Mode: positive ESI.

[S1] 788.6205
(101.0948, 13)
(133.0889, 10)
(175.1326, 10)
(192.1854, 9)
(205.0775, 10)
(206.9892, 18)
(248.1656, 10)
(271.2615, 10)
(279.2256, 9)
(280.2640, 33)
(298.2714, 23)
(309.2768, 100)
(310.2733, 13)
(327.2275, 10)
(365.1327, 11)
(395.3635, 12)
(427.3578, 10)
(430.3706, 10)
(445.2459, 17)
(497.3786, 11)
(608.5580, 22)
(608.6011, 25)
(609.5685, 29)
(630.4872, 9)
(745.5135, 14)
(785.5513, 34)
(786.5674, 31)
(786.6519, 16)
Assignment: Best ion formula, uncertain: C44H86NO10+. Retention time: 11.3 min.

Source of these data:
Source: Homo sapiens
Mass spectrometer: maXis
Study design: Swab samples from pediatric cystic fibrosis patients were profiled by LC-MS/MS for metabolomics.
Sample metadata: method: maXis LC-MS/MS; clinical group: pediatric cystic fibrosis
Title: Pediatric CF samples
Repository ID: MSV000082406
